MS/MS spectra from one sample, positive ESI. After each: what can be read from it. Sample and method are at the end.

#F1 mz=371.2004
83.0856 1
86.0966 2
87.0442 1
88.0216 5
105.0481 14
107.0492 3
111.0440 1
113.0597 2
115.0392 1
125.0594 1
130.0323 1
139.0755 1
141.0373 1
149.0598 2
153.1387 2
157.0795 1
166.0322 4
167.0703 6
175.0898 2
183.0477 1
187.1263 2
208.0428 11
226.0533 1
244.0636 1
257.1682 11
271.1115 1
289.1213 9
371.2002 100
Formula candidates: C18H31N2O4S+, score 0.63. Top candidate: [M+H]+ of C18H30N2O4S. Assuming C18H31N2O4S+: assigned ions: 289.1213 C12H21N2O4S+, 271.1115 C12H19N2O3S+, 257.1682 C13H25N2OS+, 244.0636 C10H14NO4S+, 226.0533 C10H12NO3S+, 187.1263 C9H19N2S+, 183.0477 C9H11O2S+, 175.0898 C7H15N2OS+, 167.0703 C9H11O3+, 166.0322 C8H8NOS+, 157.0795 C7H13N2S+, 153.1387 C9H17N2+, 149.0598 C9H9O2+, 141.0373 C7H9OS+, 139.0755 C8H11O2+, 130.0323 C5H8NOS+, 125.0594 C7H9O2+, 115.0392 C5H7O3+, 113.0597 C6H9O2+, 111.0440 C6H7O2+, 107.0492 C7H7O+, 105.0481 C3H9N2S+, 88.0216 C3H6NS+, 87.0442 C4H7O2+, 86.0966 C5H12N+, 83.0856 C6H11+. Eluted at 4.7 min.

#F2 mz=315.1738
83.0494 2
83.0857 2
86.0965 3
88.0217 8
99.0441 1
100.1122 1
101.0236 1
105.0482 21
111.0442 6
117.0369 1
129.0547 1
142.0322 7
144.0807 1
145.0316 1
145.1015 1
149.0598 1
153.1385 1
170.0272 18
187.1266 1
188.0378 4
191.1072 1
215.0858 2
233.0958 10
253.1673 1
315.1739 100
Ion C15H27N2O3S+, likely [M+H]+ of C15H26N2O3S; structure open. (p = 0.70). Eluted at 4.8 min.
Peaks:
  83.0494 C5H7O+
  83.0857 C6H11+
  86.0965 C5H12N+
  88.0217 C3H6NS+
  99.0441 C5H7O2+
  100.1122 C6H14N+
  101.0236 C4H5O3+
  105.0482 C3H9N2S+
  111.0442 C6H7O2+
  129.0547 C6H9O3+
  142.0322 C6H8NOS+
  144.0807 C10H10N+
  153.1385 C9H17N2+
  170.0272 C7H8NO2S+
  187.1266 C9H19N2S+
  188.0378 C7H10NO3S+
  215.0858 C9H15N2O2S+
  233.0958 C9H17N2O3S+
  315.1739 C15H27N2O3S+ (precursor)

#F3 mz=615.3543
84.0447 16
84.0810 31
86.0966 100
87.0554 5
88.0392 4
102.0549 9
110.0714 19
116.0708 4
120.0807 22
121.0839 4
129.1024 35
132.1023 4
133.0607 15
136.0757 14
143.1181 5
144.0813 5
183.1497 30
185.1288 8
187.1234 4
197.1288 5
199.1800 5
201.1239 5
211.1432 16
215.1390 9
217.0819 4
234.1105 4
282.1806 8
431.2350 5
By mass alone: 144.0813 C10H10N+, 136.0757 C8H10NO+, 129.1024 C6H13N2O+, 120.0807 C8H10N+, 110.0714 C5H8N3+, 102.0549 C4H8NO2+, 87.0554 C3H7N2O+, 86.0966 C5H12N+, 84.0810 C5H10N+, 84.0447 C4H6NO+. Eluted at 4.8 min.

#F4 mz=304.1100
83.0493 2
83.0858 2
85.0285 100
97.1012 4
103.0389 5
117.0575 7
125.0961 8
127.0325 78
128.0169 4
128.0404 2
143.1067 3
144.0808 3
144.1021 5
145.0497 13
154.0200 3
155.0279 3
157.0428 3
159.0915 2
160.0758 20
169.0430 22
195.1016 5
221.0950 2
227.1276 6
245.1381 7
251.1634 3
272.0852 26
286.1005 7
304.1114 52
By mass alone: 125.0961 C8H13O+, 85.0285 C4H5O2+. Eluted at 4.8 min.

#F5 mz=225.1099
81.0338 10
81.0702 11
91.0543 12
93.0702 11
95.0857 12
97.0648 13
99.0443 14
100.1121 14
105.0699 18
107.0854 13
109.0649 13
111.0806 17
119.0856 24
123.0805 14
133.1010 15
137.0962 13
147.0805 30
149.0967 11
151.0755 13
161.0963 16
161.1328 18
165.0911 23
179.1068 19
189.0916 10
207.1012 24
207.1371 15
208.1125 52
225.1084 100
By mass alone: 111.0806 C7H11O+, 99.0443 C5H7O2+, 97.0648 C6H9O+, 95.0857 C7H11+, 81.0702 C6H9+. Eluted at 4.8 min.

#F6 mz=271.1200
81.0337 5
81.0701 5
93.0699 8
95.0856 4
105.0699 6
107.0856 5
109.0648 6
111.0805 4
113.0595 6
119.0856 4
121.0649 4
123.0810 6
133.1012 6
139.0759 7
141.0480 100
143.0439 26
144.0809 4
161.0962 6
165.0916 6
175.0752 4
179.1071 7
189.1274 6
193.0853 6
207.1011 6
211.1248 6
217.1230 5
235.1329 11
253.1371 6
By mass alone: 165.0916 C10H13O2+, 139.0759 C8H11O2+, 133.1012 C10H13+, 123.0810 C8H11O+, 109.0648 C7H9O+, 107.0856 C8H11+, 105.0699 C8H9+, 93.0699 C7H9+. Eluted at 4.8 min.

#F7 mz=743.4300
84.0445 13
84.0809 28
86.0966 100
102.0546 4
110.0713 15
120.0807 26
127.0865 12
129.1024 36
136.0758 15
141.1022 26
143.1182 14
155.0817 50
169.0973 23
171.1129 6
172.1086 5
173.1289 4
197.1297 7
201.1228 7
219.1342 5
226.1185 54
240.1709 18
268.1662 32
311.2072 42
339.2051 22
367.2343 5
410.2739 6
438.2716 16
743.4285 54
By mass alone: 171.1129 C8H15N2O2+, 169.0973 C8H13N2O2+, 155.0817 C7H11N2O2+, 143.1182 C7H15N2O+, 141.1022 C7H13N2O+, 136.0758 C8H10NO+, 129.1024 C6H13N2O+, 120.0807 C8H10N+, 110.0713 C5H8N3+, 86.0966 C5H12N+, 84.0809 C5H10N+, 84.0445 C4H6NO+. Eluted at 4.8 min.

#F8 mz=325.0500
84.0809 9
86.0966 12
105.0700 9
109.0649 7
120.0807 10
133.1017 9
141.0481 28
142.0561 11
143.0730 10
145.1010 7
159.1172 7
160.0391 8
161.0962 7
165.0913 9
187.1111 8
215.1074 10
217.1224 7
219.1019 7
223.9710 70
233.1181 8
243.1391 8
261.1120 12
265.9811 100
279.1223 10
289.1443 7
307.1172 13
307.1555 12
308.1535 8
By mass alone: 145.1010 C11H13+, 120.0807 C8H10N+, 109.0649 C7H9O+, 105.0700 C8H9+, 86.0966 C5H12N+, 84.0809 C5H10N+. Eluted at 4.8 min.

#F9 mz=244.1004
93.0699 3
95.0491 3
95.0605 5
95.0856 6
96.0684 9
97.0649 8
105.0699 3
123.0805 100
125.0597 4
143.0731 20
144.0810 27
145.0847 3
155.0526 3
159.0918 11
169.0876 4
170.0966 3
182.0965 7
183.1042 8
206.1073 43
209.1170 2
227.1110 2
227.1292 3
By mass alone: 123.0805 C8H11O+, 97.0649 C6H9O+, 95.0856 C7H11+. Eluted at 4.9 min.

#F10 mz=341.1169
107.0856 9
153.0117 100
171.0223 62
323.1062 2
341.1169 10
Formula candidates: C15H21N2O5S+, score 0.85. Top candidate: [M+H]+ of C15H20N2O5S. Assuming C15H21N2O5S+: assigned ions: 153.0117 C6H5N2OS+, 107.0856 C8H11+. Eluted at 4.9 min.

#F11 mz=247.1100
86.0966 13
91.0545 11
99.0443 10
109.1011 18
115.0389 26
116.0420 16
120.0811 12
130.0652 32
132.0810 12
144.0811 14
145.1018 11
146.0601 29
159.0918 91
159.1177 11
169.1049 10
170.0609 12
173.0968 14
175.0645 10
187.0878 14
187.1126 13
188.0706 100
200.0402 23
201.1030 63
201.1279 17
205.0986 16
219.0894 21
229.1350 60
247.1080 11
Precursor loses C2H2O to 205.0986, C2H4O2 to 187.0878. By mass alone: 159.1177 C12H15+, 145.1018 C11H13+, 144.0811 C10H10N+, 120.0811 C8H10N+, 115.0389 C5H7O3+, 109.1011 C8H13+, 99.0443 C5H7O2+, 91.0545 C7H7+, 86.0966 C5H12N+. Eluted at 4.9 min.

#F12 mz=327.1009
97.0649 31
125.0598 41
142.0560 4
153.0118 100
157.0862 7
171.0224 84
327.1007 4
Formula candidates: C14H19N2O5S+, score 0.85. Top candidate: [M+H]+ of C14H18N2O5S. Assuming C14H19N2O5S+: fragment formulas: 157.0862 C8H13O3+, 153.0118 C6H5N2OS+, 125.0598 C7H9O2+, 97.0649 C6H9O+. Eluted at 4.9 min.

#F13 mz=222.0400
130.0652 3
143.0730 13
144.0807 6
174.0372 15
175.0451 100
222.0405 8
Ion C11H12NS2+, likely [M+H]+ of C11H11NS2; structure open. (p = 0.88). Eluted at 4.9 min.
Peaks:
  143.0730 C10H9N+•
  144.0807 C10H10N+
  174.0372 C10H8NS+
  175.0451 C10H9NS+•
  222.0405 C11H12NS2+ (precursor)

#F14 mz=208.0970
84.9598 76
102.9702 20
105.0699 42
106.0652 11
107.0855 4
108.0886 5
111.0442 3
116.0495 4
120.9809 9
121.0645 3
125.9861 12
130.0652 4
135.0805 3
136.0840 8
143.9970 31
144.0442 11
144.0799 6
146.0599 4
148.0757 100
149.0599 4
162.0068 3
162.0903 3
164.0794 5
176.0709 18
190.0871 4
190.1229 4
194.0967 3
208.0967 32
Ion C11H14NO3+, likely [M+H]+ of C11H13NO3; structure open. (p = 0.72). Eluted at 5.0 min.
Peaks:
  105.0699 C8H9+
  106.0652 C7H8N+
  116.0495 C8H6N+
  144.0442 C9H6NO+
  146.0599 C9H8NO+
  148.0757 C9H10NO+
  149.0599 C9H9O2+
  176.0709 C10H10NO2+
  190.0871 C11H12NO2+
  208.0967 C11H14NO3+ (precursor)

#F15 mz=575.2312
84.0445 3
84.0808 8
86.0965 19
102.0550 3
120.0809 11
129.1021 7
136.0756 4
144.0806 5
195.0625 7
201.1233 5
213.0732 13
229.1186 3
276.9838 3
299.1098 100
By mass alone: 144.0806 C10H10N+, 120.0809 C8H10N+, 86.0965 C5H12N+, 84.0808 C5H10N+. Eluted at 5.0 min.

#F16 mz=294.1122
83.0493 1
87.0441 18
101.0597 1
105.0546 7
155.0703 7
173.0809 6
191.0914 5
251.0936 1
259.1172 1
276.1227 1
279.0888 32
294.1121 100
Formula candidates: C18H16NO3+, score 0.54; C10H20N3O5S+, score 0.46. Top candidate: [M+H]+ of C18H15NO3. Assuming C18H16NO3+: fragment formulas: 155.0703 C8H11O3+, 105.0546 C4H9O3+, 87.0441 C4H7O2+. Eluted at 5.0 min.

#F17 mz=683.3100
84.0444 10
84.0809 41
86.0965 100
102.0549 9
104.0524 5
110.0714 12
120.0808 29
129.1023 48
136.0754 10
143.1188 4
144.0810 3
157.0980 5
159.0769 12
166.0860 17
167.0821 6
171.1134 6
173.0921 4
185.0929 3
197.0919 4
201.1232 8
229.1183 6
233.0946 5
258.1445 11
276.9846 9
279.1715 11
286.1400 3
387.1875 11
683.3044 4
By mass alone: 159.0769 C6H11N2O3+, 129.1023 C6H13N2O+, 120.0808 C8H10N+, 110.0714 C5H8N3+, 102.0549 C4H8NO2+, 86.0965 C5H12N+, 84.0809 C5H10N+, 84.0444 C4H6NO+. Formula candidates: C26H47N6O15+, score 0.27. Eluted at 5.0 min.

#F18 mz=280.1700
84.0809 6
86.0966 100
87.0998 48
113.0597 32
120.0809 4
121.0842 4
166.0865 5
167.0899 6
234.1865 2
By mass alone: 86.0966 C5H12N+, 84.0809 C5H10N+. Eluted at 5.0 min.

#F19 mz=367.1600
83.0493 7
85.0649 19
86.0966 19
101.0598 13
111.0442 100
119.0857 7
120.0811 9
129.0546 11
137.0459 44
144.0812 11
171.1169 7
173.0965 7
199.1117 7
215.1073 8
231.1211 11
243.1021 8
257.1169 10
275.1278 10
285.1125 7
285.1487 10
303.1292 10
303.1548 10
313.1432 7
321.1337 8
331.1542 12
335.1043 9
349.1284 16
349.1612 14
By mass alone: 144.0812 C10H10N+, 137.0459 C5H5N4O+, 129.0546 C6H9O3+, 120.0811 C8H10N+, 119.0857 C9H11+, 111.0442 C6H7O2+, 101.0598 C5H9O2+, 86.0966 C5H12N+, 85.0649 C5H9O+, 83.0493 C5H7O+. Eluted at 5.1 min.

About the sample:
Source given for the study: environmental samples
MS platform: Q Exactive
Setting: coral reef, Moorea
Extract: solid-phase extraction (PPL)
Material: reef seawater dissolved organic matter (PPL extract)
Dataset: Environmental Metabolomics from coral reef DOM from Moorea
